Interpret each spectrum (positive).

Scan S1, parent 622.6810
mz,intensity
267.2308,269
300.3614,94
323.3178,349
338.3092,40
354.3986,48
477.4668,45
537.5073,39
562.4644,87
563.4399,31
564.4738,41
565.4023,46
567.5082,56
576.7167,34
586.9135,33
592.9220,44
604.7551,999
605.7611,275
Reads as inorganic or metal-containing ion. A better scan would help confirm this. (p = 0.76). Elutes at 80.1 min.

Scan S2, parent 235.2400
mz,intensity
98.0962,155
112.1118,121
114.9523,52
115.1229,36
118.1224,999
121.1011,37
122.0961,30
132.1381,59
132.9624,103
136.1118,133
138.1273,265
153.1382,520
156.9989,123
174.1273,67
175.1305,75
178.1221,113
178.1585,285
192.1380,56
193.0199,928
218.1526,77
The ion at 118.1224 would be the monomer if this is a proton-bound dimer. No formula scored well. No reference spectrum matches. Elutes at 80.1 min.

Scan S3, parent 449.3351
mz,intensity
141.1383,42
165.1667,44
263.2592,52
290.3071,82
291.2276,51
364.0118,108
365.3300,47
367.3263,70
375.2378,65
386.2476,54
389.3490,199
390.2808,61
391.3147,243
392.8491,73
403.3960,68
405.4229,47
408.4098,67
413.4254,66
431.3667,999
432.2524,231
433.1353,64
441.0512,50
Tentative composition C26H45N2O4+. A better scan would help confirm this. Some main peaks are unassigned, so the spectrum may be mixed. Elutes at 80.3 min.

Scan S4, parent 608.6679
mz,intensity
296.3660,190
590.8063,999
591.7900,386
Reads as inorganic or metal-containing ion. (p = 0.80). Elutes at 80.4 min.

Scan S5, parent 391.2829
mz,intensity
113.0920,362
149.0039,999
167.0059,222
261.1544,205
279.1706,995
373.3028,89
Tentative composition C24H39O4+. A better scan would help confirm this. Some main peaks are unassigned, so the spectrum may be mixed. Elutes at 80.4 min.

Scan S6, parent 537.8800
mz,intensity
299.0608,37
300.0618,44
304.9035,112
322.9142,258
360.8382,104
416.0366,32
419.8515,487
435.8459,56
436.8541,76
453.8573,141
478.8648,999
Reads as inorganic or metal-containing ion. (p = 0.80). Elutes at 80.4 min.

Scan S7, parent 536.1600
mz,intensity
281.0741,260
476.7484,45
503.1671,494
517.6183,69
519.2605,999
Reads as siloxane background ion. A better scan would help confirm this. (p = 0.93). Elutes at 80.4 min.

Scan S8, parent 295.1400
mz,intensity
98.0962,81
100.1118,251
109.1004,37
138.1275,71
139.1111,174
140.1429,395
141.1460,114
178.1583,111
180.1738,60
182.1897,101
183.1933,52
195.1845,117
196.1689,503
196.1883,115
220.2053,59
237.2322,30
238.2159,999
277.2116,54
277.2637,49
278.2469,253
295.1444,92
Low-mass fragments fit 140.1429 C9H18N+, 138.1275 C9H16N+, 100.1118 C6H14N+, 98.0962 C6H12N+. No formula scored well. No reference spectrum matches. Elutes at 80.4 min.

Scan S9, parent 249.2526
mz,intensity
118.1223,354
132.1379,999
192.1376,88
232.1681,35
Low-mass fragments fit 132.1379 C7H18NO+, 118.1223 C6H16NO+. No formula scored well. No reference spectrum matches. Elutes at 80.5 min.

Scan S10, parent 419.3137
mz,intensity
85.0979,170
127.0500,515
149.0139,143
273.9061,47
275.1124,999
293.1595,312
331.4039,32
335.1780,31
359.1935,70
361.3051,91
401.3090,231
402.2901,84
Tentative composition C26H43O4+. A better scan would help confirm this. Some main peaks are unassigned, so the spectrum may be mixed. Elutes at 80.5 min.

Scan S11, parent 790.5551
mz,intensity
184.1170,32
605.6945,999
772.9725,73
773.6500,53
Tentative composition C42H81NO10P+. A better scan would help confirm this. Elutes at 80.6 min.

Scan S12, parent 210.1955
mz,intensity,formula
91.0540,131,C7H7+
95.0855,151,C7H11+
96.0806,296,C6H10N+
98.0965,136,C6H12N+
109.1006,132,C8H13+
110.0963,140,C7H12N+
113.1070,759,C6H13N2+
124.1118,199,C8H14N+
125.0960,185,
136.1119,107,C9H14N+
139.1304,176,
140.1067,92,
142.0608,139,
150.1274,100,C10H16N+
151.1225,999,C9H15N2+
153.1380,464,C9H17N2+
154.1222,599,
154.1416,888,
168.1376,762,
169.1326,200,
193.1691,942,C12H21N2+
194.1528,300,
Ion C12H24N3+, likely [M+H]+ of C12H23N3; structure open. A better scan would help confirm this. (p = 0.79). Elutes at 80.6 min.

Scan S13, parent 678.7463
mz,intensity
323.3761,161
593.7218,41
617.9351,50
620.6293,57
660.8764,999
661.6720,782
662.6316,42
Reads as inorganic or metal-containing ion. (p = 0.65). Elutes at 80.7 min.

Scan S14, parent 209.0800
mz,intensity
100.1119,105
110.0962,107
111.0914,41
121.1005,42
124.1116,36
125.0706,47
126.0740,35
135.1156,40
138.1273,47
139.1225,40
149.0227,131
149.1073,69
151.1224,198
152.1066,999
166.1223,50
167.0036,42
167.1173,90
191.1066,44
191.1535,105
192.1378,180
Tentative composition C11H13O4+. A better scan would help confirm this. Elutes at 80.7 min.

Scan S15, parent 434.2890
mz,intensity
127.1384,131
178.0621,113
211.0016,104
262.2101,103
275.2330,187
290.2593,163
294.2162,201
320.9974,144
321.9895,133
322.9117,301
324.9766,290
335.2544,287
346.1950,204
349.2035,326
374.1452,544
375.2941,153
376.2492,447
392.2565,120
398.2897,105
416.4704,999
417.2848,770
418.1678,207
Tentative composition C25H40NO5+. Some main peaks are unassigned, so the spectrum may be mixed. Elutes at 80.8 min.

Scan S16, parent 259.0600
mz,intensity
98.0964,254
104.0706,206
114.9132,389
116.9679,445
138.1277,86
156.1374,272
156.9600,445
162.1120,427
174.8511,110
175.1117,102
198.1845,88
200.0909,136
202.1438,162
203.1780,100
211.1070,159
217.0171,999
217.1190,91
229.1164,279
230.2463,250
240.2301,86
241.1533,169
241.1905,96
Low-mass fragments fit 104.0706 C4H10NO2+, 98.0964 C6H12N+. No formula scored well. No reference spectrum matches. Elutes at 80.8 min.

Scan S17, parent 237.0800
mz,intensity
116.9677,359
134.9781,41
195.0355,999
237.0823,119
Likely calcium adduct ion: CaC8H21O3S+. (p = 0.93). Elutes at 80.8 min.

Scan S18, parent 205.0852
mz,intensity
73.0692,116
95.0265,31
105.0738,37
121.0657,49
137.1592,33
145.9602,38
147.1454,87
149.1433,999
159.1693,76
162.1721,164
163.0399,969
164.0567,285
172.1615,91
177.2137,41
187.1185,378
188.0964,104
Tentative composition C12H13O3+. A better scan would help confirm this. Some main peaks are unassigned, so the spectrum may be mixed. Elutes at 80.9 min.

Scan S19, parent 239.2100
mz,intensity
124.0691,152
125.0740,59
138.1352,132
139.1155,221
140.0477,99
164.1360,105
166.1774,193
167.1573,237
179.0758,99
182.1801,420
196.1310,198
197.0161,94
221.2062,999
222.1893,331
Ion formula C14H27N2O+; adduct and structure open. A better scan would help confirm this. Some main peaks are unassigned, so the spectrum may be mixed. Elutes at 80.9 min.

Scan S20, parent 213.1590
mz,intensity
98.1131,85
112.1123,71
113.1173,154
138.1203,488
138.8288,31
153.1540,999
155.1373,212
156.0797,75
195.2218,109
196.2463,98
Ion formula C11H21N2O2+; adduct and structure open. A better scan would help confirm this. Some main peaks are unassigned, so the spectrum may be mixed. Elutes at 80.9 min.

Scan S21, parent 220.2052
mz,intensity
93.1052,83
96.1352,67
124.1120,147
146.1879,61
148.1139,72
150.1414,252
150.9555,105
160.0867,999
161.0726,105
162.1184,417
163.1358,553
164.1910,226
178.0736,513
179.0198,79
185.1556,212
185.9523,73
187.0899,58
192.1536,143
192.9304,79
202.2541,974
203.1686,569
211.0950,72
Tentative composition C15H26N+. Some main peaks are unassigned, so the spectrum may be mixed. Elutes at 81.0 min.

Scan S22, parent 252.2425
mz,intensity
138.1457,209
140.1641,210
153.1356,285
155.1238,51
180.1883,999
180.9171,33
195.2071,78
Ion formula C15H30N3+; adduct and structure open. A better scan would help confirm this. Elutes at 81.1 min.

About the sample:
Sample origin: Homo sapiens
MS platform: LTQ Orbitrap Velos
Sample metadata: material: primary human airway epithelial cells; method: lipidomics LC-MS/MS positive mode, HSS T3 column, LTQ Orbitrap Velos; time: 0 h; treatment: mock infection
Project: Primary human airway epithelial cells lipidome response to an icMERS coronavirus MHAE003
